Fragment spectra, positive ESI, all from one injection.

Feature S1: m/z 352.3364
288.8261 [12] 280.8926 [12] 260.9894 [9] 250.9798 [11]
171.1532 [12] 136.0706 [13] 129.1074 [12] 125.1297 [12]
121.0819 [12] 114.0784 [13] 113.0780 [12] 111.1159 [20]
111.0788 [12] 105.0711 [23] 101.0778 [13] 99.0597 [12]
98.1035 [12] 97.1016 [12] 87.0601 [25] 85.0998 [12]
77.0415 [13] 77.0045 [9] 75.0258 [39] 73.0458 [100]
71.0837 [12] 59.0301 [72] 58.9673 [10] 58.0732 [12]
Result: Small ions: 111.1159 C8H15+, 85.0998 C6H13+. RT = 5.8 min

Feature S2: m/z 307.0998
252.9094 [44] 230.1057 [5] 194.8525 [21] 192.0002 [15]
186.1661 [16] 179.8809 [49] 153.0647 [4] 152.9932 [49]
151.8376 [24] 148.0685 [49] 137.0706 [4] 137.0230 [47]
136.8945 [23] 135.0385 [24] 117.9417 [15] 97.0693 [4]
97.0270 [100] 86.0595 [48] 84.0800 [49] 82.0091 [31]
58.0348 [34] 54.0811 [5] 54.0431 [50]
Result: Small ions: 86.0595 C4H8NO+, 84.0800 C5H10N+. RT = 5.8 min

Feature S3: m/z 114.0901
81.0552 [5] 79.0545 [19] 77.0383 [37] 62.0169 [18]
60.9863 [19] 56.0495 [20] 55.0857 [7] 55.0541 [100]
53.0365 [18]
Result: C6H12NO+; most likely C6H11NO as [M+H]+. No structure assigned. RT = 5.8 min.
Candidates for C6H11NO [M+H]+, with the chance of each: 0.21 Cyclohexanone oxime, ON=C1CCCCC1 | 0.04 4-(methylideneamino)pentanal, C=NC(C)CCC=O | 0.75 none of these
Peaks: 55.0541 C4H7+ (C2H5NO lost) | 56.0495 C3H6N+ (C3H6O lost) | 79.0545 C6H7+ (H2O + NH3 lost)

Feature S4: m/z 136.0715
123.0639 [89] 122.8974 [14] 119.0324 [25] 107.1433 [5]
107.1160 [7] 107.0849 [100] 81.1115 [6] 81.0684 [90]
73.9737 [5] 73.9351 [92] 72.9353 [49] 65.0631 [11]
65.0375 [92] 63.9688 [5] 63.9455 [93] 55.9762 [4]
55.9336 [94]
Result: Small ions: 81.0684 C6H9+. RT = 5.8 min

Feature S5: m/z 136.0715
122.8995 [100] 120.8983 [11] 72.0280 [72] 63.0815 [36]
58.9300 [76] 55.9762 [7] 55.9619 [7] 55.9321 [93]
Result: Tentative composition C6H11NNaO+. Another ion of the same compound would help confirm this. Some main peaks are unassigned, so the spectrum may be mixed. RT = 5.8 min

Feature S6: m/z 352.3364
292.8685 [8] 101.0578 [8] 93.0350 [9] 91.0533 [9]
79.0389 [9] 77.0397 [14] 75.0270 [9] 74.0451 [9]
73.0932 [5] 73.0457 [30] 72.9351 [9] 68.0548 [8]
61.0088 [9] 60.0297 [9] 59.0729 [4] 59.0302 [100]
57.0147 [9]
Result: Small ions: 91.0533 C7H7+, 79.0389 C2H7O3+. RT = 5.9 min

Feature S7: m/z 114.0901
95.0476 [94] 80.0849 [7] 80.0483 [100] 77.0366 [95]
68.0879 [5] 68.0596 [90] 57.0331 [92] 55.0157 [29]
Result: C6H12NO+; most likely C6H11NO as [M+H]+. No structure assigned. Some main peaks are unassigned, so the spectrum may be mixed. RT = 5.9 min

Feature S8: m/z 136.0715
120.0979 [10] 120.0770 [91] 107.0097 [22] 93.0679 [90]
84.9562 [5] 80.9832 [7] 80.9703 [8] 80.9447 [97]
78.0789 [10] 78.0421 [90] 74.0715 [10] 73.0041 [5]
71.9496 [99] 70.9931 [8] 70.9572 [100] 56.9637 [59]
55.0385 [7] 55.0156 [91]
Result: Tentative composition C6H11NNaO+. Another ion of the same compound would help confirm this. Some main peaks are unassigned, so the spectrum may be mixed. RT = 5.9 min

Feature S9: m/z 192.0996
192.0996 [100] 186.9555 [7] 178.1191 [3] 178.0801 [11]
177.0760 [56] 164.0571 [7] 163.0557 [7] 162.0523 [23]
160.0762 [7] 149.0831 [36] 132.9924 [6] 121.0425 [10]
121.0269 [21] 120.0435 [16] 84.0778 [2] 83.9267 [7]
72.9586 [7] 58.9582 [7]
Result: Ion formula C11H14NO2+; adduct and structure open. This scan alone may not settle the call. RT = 5.9 min.
Peaks: 120.0435 C7H6NO+ (C4H8O lost) | 121.0269 C7H5O2+ (C4H9N lost) | 149.0831 C9H11NO+• | 177.0760 C10H11NO2+• | 192.0996 C11H14NO2+ precursor

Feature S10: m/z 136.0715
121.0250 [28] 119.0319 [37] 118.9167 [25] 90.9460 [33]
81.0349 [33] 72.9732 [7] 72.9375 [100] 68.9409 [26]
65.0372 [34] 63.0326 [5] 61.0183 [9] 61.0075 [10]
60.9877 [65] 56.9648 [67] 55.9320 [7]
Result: Tentative composition C6H11NNaO+. Another ion of the same compound would help confirm this. Some main peaks are unassigned, so the spectrum may be mixed. RT = 6.0 min

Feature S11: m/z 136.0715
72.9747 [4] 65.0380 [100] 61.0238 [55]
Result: Tentative composition C6H11NNaO+. Another ion of the same compound would help confirm this. RT = 6.0 min.
Peaks: 65.0380 C5H5+ (CH6NNaO lost)

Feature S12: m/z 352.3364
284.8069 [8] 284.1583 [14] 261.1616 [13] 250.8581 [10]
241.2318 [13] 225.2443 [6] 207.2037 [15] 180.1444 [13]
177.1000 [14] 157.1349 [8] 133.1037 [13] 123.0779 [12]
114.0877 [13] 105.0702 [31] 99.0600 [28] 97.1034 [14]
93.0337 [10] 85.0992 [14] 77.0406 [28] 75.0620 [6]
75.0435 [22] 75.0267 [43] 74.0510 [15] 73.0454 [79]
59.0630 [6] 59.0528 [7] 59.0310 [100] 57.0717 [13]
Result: Small ions: 93.0337 C6H5O+, 75.0435 C3H7O2+. RT = 6.0 min

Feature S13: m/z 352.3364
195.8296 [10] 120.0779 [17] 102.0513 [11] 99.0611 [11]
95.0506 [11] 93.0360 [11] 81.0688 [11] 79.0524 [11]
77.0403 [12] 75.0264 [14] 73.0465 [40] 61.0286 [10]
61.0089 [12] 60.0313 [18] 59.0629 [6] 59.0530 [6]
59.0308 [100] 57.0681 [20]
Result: Small ions: 81.0688 C6H9+, 61.0286 C2H5O2+. RT = 6.0 min

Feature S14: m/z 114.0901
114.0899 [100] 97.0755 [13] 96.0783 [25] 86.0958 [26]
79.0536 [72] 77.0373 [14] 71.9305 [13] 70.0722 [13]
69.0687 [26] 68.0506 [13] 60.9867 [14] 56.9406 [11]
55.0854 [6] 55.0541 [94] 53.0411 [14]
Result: C6H12NO+; most likely C6H11NO as [M+H]+. No structure assigned. RT = 6.0 min.
Candidates for C6H11NO [M+H]+, with the chance of each: 0.17 Caprolactam, OC1=NCCCCC1 | 0.04 Cyclohexanone oxime, ON=C1CCCCC1 | 0.79 none of these
Peaks: 55.0541 C4H7+ (C2H5NO lost) | 69.0687 C5H9+ (CH3NO lost) | 79.0536 C6H7+ (H2O + NH3 lost) | 86.0958 C5H12N+ (CO lost) | 114.0899 C6H12NO+ precursor

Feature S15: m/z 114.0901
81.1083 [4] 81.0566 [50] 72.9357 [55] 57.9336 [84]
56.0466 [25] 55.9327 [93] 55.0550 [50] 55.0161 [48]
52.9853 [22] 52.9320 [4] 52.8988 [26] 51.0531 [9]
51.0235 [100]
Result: C6H12NO+; most likely C6H11NO as [M+H]+. No structure assigned. Some main peaks are unassigned, so the spectrum may be mixed. RT = 6.0 min

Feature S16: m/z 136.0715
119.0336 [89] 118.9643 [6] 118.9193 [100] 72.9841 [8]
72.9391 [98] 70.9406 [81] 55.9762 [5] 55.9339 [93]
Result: Tentative composition C6H11NNaO+. Another ion of the same compound would help confirm this. Some main peaks are unassigned, so the spectrum may be mixed. RT = 6.0 min

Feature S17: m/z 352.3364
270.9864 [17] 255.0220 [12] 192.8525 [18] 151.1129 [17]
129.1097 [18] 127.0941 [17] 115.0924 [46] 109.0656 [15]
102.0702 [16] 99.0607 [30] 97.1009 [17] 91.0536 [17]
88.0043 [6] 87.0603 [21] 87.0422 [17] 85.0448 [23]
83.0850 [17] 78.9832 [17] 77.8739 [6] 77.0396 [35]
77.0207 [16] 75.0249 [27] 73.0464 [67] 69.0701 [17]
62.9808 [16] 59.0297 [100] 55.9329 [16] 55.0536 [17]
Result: Small ions: 97.1009 C7H13+, 91.0536 C7H7+, 83.0850 C6H11+, 69.0701 C5H9+, 55.0536 C4H7+. RT = 6.0 min

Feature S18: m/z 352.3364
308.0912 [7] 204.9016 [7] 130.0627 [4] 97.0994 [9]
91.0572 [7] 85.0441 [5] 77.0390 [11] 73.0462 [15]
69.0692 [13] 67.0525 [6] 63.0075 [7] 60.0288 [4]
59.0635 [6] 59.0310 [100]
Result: Small ions: 97.0994 C7H13+, 77.0390 C6H5+, 69.0692 C5H9+. RT = 6.0 min

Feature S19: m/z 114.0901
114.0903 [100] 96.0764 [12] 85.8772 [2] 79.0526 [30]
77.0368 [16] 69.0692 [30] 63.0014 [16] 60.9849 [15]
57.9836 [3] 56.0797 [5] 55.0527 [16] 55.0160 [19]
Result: Ion formula C6H12NO+; adduct and structure open. RT = 6.1 min

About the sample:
Source: Brachypodium distachyon
Acquired on: 6520 Quadrupole Time-of-Flight LC/MS
Sample metadata: material: plant growth solution; strain: Bd21 and SBW25
Study: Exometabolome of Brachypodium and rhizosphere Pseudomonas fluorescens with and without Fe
